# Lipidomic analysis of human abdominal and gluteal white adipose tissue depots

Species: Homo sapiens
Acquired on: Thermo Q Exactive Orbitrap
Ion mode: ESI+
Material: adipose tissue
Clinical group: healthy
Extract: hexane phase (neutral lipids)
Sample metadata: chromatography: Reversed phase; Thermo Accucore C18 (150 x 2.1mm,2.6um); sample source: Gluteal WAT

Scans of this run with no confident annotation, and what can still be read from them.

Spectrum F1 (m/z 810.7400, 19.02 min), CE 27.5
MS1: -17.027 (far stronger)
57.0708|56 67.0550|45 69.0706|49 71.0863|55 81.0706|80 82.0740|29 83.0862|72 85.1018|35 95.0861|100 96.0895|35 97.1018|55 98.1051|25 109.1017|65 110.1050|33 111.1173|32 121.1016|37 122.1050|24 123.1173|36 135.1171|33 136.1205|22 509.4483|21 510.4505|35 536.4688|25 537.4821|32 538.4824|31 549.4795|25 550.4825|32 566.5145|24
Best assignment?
By mass alone: 111.1173 C8H15+, 109.1017 C8H13+, 97.1018 C7H13+, 95.0861 C7H11+, 85.1018 C6H13+, 83.0862 C6H11+, 81.0706 C6H9+, 71.0863 C5H11+, 69.0706 C5H9+, 67.0550 C5H7+. Formula: undetermined. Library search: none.

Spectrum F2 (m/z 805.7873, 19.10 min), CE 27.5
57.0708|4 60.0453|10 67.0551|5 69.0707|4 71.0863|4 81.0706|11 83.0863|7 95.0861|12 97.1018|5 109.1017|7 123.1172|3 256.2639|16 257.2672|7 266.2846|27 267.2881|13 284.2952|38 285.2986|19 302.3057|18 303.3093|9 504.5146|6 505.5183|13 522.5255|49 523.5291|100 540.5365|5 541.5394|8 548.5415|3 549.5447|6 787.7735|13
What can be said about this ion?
Best ion formula, uncertain: C52H102NO4+. What was isolated is the M+1 isotope of that ion. Confidence 0.73.

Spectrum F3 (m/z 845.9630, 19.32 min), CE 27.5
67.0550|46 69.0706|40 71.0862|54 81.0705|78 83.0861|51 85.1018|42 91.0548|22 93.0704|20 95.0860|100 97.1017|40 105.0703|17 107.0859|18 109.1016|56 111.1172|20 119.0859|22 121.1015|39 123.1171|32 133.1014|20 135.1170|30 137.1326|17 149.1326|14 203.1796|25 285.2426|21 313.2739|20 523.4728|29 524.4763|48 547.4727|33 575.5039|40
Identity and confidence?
By mass alone: 133.1014 C10H13+, 119.0859 C9H11+, 111.1172 C8H15+, 109.1016 C8H13+, 107.0859 C8H11+, 105.0703 C8H9+, 97.1017 C7H13+, 95.0860 C7H11+, 93.0704 C7H9+, 91.0548 C7H7+, 85.1018 C6H13+, 83.0861 C6H11+, 81.0705 C6H9+, 71.0862 C5H11+, 69.0706 C5H9+, 67.0550 C5H7+. Formula: undetermined. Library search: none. The spectrum may be mixed.

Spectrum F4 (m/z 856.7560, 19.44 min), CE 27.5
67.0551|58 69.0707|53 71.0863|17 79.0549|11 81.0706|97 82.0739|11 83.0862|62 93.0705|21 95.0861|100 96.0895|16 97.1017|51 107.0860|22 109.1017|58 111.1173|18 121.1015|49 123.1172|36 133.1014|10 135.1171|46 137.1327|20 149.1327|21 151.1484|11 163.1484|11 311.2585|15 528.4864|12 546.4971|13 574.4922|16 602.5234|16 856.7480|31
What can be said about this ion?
By mass alone: 163.1484 C12H19+, 151.1484 C11H19+, 133.1014 C10H13+, 111.1173 C8H15+, 109.1017 C8H13+, 107.0860 C8H11+, 97.1017 C7H13+, 95.0861 C7H11+, 93.0705 C7H9+, 83.0862 C6H11+, 81.0706 C6H9+, 79.0549 C6H7+, 71.0863 C5H11+, 69.0707 C5H9+, 67.0551 C5H7+. Formula: undetermined. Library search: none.

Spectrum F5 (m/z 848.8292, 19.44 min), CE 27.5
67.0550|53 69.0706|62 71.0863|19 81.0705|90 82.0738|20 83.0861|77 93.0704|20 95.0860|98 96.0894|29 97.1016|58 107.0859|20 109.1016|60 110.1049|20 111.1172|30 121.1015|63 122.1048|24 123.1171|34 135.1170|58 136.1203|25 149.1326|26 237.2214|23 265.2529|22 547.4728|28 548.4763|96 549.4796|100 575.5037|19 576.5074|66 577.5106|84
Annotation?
By mass alone: 111.1172 C8H15+, 109.1016 C8H13+, 107.0859 C8H11+, 97.1016 C7H13+, 95.0860 C7H11+, 93.0704 C7H9+, 83.0861 C6H11+, 81.0705 C6H9+, 71.0863 C5H11+, 69.0706 C5H9+, 67.0550 C5H7+. Formula: undetermined. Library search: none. The spectrum may be mixed.

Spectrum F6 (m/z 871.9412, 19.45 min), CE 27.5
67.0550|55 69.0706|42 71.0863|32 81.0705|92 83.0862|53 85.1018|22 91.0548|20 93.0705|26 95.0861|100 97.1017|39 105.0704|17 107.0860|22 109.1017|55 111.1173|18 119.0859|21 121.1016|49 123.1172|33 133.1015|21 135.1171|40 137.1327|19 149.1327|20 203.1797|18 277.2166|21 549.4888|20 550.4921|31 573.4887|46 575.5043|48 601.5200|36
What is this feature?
By mass alone: 133.1015 C10H13+, 119.0859 C9H11+, 111.1173 C8H15+, 109.1017 C8H13+, 107.0860 C8H11+, 105.0704 C8H9+, 97.1017 C7H13+, 95.0861 C7H11+, 93.0705 C7H9+, 91.0548 C7H7+, 85.1018 C6H13+, 83.0862 C6H11+, 81.0705 C6H9+, 71.0863 C5H11+, 69.0706 C5H9+, 67.0550 C5H7+. Formula: undetermined. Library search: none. The spectrum may be mixed.

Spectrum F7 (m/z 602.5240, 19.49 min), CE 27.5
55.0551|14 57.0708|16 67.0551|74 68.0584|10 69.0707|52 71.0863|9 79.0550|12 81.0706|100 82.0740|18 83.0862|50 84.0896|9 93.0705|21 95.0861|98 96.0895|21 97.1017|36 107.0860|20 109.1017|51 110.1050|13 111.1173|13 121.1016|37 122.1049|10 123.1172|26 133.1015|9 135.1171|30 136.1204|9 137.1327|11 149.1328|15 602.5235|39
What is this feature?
By mass alone: 133.1015 C10H13+, 111.1173 C8H15+, 109.1017 C8H13+, 107.0860 C8H11+, 97.1017 C7H13+, 95.0861 C7H11+, 93.0705 C7H9+, 83.0862 C6H11+, 81.0706 C6H9+, 79.0550 C6H7+, 71.0863 C5H11+, 69.0707 C5H9+, 67.0551 C5H7+, 57.0708 C4H9+. Formula: undetermined. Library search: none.

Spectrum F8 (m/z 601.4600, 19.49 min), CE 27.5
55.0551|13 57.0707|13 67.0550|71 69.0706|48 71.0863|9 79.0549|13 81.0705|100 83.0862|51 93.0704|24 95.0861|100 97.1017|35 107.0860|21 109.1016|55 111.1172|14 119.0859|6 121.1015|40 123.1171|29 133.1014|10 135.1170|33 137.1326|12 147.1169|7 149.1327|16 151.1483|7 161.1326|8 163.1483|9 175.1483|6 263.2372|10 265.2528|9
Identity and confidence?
Formula candidates: C34H66O6P+ 0.70; C36H61N2O5+ 0.12. The first would be C34H65O6P as [M+H]+. Under C34H66O6P+: peaks explained: 175.1483 C13H19+, 163.1483 C12H19+, 161.1326 C12H17+, 151.1483 C11H19+, 147.1169 C11H15+, 133.1014 C10H13+, 119.0859 C9H11+, 111.1172 C8H15+, 109.1016 C8H13+, 107.0860 C8H11+, 97.1017 C7H13+, 95.0861 C7H11+, 93.0704 C7H9+, 83.0862 C6H11+, 81.0705 C6H9+, 79.0549 C6H7+, 71.0863 C5H11+, 69.0706 C5H9+, 67.0550 C5H7+, 57.0707 C4H9+, 55.0551 C4H7+. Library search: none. The spectrum may be mixed.

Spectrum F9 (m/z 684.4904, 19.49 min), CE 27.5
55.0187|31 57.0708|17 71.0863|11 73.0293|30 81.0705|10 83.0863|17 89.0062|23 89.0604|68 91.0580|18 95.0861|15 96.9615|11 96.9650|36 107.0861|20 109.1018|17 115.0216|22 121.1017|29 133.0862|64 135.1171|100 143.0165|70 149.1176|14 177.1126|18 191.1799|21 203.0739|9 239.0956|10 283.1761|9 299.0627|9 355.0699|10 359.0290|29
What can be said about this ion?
Best ion formula, uncertain: C34H70NO12+. Confidence 0.70.
Peaks: 299.0627: C9H15O11+ | 283.1761: C12H27O7+ | 239.0956: C15H13NO2+• | 191.1799: C14H23+ | 177.1126: C8H17O4+ | 133.0862: C6H13O3+ | 109.1018: C8H13+ | 107.0861: C8H11+ | 95.0861: C7H11+ | 89.0604: C4H9O2+ | 83.0863: C6H11+ | 81.0705: C6H9+ | 73.0293: C3H5O2+ | 71.0863: C5H11+ | 57.0708: C4H9+ | 55.0187: C3H3O+
Structure candidates for C34H66O12 [M+NH4]+, most likely first: CC(C)CC(C)(C#CC(C)(CC(C)C)OCCOCCOCCOCCOCCO)OCCOCCOCCOCCOCCO 0.20 | other 0.80

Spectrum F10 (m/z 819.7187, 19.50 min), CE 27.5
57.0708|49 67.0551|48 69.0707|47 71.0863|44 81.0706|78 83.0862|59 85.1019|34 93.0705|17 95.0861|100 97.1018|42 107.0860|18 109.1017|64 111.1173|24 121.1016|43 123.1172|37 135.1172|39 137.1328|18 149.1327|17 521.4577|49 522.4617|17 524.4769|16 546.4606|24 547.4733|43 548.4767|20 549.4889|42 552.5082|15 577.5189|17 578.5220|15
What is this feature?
By mass alone: 111.1173 C8H15+, 109.1017 C8H13+, 107.0860 C8H11+, 97.1018 C7H13+, 95.0861 C7H11+, 93.0705 C7H9+, 85.1019 C6H13+, 83.0862 C6H11+, 81.0706 C6H9+, 71.0863 C5H11+, 69.0707 C5H9+, 67.0551 C5H7+. Formula: undetermined. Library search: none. The spectrum may be mixed.

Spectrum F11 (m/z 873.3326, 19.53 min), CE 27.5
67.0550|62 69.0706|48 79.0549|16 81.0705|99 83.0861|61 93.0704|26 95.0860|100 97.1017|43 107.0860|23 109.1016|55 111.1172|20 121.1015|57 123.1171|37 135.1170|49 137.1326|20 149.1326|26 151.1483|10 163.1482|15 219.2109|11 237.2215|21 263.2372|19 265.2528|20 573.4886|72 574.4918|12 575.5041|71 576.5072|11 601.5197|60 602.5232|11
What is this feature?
By mass alone: 111.1172 C8H15+, 109.1016 C8H13+, 107.0860 C8H11+, 97.1017 C7H13+, 95.0860 C7H11+, 93.0704 C7H9+, 83.0861 C6H11+, 81.0705 C6H9+, 79.0549 C6H7+, 69.0706 C5H9+, 67.0550 C5H7+. Formula: undetermined. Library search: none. The spectrum may be mixed.

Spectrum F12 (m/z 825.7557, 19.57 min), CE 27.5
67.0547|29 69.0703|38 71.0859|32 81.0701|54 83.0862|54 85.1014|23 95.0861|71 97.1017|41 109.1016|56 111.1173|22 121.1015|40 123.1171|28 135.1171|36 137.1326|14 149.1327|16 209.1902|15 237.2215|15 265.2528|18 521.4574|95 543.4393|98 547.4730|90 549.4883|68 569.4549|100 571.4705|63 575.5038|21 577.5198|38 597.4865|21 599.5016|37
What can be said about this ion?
By mass alone: 111.1173 C8H15+, 109.1016 C8H13+, 97.1017 C7H13+, 95.0861 C7H11+, 85.1014 C6H13+, 83.0862 C6H11+, 81.0701 C6H9+, 71.0859 C5H11+, 69.0703 C5H9+, 67.0547 C5H7+. Formula: undetermined. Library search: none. The spectrum may be mixed.

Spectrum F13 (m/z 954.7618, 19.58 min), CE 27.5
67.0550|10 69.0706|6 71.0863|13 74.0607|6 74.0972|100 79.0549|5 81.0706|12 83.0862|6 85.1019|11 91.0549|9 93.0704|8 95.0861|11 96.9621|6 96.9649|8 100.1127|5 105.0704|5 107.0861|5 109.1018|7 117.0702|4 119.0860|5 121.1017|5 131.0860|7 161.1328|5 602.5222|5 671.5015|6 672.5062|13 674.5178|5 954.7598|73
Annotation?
Best ion formula, uncertain: C61H102NaO6+. What was isolated is the M+1 isotope of that ion.

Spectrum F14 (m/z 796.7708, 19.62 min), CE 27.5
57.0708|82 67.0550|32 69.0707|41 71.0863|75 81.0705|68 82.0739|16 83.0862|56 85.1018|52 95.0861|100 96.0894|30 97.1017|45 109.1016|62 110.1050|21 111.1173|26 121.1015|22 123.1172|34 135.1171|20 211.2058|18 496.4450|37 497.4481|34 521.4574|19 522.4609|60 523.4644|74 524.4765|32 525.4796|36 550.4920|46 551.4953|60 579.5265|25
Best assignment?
By mass alone: 111.1173 C8H15+, 109.1016 C8H13+, 97.1017 C7H13+, 95.0861 C7H11+, 85.1018 C6H13+, 83.0862 C6H11+, 81.0705 C6H9+, 71.0863 C5H11+, 69.0707 C5H9+, 67.0550 C5H7+, 57.0708 C4H9+. Formula: undetermined. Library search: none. The spectrum may be mixed.

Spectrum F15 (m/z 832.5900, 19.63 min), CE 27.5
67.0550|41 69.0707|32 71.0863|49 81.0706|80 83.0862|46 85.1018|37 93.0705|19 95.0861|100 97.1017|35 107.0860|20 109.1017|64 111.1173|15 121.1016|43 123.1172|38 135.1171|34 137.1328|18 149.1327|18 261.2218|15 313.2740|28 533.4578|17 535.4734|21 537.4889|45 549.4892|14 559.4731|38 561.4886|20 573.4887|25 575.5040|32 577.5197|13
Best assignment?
By mass alone: 111.1173 C8H15+, 109.1017 C8H13+, 107.0860 C8H11+, 97.1017 C7H13+, 95.0861 C7H11+, 93.0705 C7H9+, 85.1018 C6H13+, 83.0862 C6H11+, 81.0706 C6H9+, 71.0863 C5H11+, 69.0707 C5H9+, 67.0550 C5H7+. Formula: undetermined. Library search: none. The spectrum may be mixed.
